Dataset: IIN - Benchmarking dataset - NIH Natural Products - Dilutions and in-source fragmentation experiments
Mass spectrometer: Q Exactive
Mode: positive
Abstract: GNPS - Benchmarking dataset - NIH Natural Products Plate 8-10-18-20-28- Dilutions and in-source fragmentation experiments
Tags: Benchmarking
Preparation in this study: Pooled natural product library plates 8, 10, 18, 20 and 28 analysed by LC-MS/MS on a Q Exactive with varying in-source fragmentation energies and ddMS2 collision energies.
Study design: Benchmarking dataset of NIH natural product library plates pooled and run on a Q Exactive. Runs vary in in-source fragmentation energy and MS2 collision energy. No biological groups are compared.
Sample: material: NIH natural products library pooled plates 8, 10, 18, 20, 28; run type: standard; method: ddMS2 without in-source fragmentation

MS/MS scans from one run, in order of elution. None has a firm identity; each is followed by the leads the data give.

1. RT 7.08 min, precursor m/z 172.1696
(57.070,10) C4H9+,
(60.045,14) C2H6NO+,
(69.070,1) C5H9+,
(71.086,9) C5H11+,
(72.081,1) C4H10N+,
(86.060,1) C4H8NO+,
(88.076,6) C4H10NO+,
(102.091,22) C5H12NO+,
(116.107,5) C6H14NO+,
(148.968,2),
(148.977,1),
(172.169,100) precursor
Interpretation: Tentatively the lipid FA 10:0 amide (C10H21NO, [M+H]+). (p = 0.59)

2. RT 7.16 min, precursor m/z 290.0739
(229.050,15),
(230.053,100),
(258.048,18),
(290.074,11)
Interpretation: Ion formula C15H13O6+; adduct and structure open. The selected precursor is its M+1 isotope peak.

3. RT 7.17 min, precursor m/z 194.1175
(58.066,18) C3H8N+,
(107.049,3) C7H7O+,
(135.044,58) C8H7O2+,
(194.117,100) precursor
Interpretation: [M]+ of C11H16NO2; best candidate, uncertain: (4-carboxyphenyl)methyl-trimethylazanium, C[N+](C)(C)Cc1ccc(C(=O)O)cc1. (p = 0.58).
Structure candidates for C11H16NO2 [M]+, most likely first: 0.58 (4-carboxyphenyl)methyl-trimethylazanium, C[N+](C)(C)Cc1ccc(C(=O)O)cc1; 0.06 (3-carboxyphenyl)methyl-trimethylazanium, C[N+](C)(C)Cc1cccc(C(=O)O)c1; 0.36 something else
